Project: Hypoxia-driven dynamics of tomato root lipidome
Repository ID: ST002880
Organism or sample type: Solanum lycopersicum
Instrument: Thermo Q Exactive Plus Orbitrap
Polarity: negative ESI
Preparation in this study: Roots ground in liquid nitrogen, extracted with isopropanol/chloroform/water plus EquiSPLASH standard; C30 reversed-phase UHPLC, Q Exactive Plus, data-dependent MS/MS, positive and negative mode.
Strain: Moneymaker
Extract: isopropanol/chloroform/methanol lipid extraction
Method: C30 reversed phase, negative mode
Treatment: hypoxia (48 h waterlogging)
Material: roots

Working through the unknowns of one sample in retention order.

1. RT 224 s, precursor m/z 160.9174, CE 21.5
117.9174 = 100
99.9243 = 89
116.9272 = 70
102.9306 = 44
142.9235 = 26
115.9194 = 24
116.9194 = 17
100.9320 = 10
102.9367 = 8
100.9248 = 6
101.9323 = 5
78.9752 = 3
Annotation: Likely inorganic or metal-containing ion. (p = 0.80) The spectrum may be mixed.

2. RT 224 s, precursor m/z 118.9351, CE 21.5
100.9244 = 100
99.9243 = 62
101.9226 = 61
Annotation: Likely inorganic or metal-containing ion. A better scan would help confirm this. (p = 0.78) The spectrum may be mixed.

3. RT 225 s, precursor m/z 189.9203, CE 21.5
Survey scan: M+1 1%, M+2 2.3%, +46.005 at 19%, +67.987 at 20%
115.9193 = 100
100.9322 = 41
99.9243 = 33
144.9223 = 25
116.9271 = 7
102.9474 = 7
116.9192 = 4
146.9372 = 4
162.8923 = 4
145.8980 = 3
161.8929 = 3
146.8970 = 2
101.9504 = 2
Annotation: Likely inorganic or metal-containing ion. (p = 0.80)

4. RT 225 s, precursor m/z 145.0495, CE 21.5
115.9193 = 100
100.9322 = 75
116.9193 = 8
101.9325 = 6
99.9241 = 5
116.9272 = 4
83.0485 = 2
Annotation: Likely inorganic or metal-containing ion. (p = 0.80) The spectrum may be mixed.

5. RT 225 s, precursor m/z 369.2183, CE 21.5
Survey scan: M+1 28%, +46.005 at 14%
295.1815 = 100 "C19H23N2O- (loss of C3H6O2)"
233.1656 = 48 "C14H21N2O-"
115.8850 = 36
329.9463 = 35
77.9269 = 34
111.0736 = 33
147.9914 = 33
Annotation: Ion formula probably C22H29N2O3-. A better scan would help confirm this. (p = 0.80)

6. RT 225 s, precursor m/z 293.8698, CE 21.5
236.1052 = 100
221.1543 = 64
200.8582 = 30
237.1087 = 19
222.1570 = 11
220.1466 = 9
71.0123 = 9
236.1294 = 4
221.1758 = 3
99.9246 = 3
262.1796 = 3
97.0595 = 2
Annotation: Likely inorganic or metal-containing ion. A better scan would help confirm this. (p = 0.78) The spectrum may be mixed.

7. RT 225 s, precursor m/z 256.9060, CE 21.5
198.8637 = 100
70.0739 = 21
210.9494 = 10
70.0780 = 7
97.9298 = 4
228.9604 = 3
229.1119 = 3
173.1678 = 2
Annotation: Likely inorganic or metal-containing ion. A better scan would help confirm this. (p = 0.78)

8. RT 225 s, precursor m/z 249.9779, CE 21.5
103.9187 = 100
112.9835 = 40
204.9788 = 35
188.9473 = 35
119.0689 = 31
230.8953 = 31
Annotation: Likely inorganic or metal-containing ion. A better scan would help confirm this. (p = 0.78)

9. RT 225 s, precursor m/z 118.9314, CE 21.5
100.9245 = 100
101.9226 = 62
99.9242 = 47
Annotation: Likely inorganic or metal-containing ion. (p = 0.80) The spectrum may be mixed.

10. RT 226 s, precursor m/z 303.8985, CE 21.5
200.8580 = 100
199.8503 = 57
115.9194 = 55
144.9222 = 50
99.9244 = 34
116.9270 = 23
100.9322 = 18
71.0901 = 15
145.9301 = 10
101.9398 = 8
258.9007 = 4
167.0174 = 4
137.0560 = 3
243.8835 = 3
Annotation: Likely inorganic or metal-containing ion. (p = 0.80)

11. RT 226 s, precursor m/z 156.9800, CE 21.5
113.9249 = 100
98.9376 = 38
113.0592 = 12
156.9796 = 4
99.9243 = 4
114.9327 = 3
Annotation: Likely inorganic or metal-containing ion. (p = 0.80)

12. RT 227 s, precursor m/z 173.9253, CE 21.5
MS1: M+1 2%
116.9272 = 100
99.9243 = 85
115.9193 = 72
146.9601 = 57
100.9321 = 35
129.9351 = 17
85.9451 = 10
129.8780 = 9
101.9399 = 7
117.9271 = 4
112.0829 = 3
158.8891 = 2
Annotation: Likely inorganic or metal-containing ion. (p = 0.80)

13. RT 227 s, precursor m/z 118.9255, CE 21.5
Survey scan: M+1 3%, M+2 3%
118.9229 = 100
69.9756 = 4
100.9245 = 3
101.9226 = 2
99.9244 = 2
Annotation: Likely inorganic or metal-containing ion. (p = 0.80)

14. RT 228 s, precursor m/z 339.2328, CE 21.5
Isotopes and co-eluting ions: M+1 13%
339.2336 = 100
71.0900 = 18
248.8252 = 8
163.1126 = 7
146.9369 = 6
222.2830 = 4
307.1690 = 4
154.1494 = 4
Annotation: Ion formula C23H31O2-; adduct and structure open. A better scan would help confirm this.

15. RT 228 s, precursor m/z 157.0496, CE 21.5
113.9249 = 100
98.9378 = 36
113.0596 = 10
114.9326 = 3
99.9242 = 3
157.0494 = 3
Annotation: Likely inorganic or metal-containing ion. (p = 0.80) The spectrum may be mixed.

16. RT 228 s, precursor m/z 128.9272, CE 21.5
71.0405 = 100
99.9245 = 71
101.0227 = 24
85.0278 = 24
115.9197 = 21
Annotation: Likely inorganic or metal-containing ion. A better scan would help confirm this. (p = 0.78) The spectrum may be mixed.

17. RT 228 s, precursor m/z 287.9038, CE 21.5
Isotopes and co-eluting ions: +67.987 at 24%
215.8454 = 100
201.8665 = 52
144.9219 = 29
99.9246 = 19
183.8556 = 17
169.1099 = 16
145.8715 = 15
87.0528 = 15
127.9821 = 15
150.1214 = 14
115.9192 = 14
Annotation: Likely inorganic or metal-containing ion. (p = 0.80)

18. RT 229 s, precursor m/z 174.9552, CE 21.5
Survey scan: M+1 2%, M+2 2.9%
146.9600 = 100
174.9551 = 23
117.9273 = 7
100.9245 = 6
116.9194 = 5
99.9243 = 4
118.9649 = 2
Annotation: Likely inorganic or metal-containing ion. (p = 0.80)

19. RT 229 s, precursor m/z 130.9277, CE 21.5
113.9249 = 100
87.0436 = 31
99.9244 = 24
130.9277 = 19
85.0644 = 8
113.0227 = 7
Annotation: Likely inorganic or metal-containing ion. (p = 0.80)
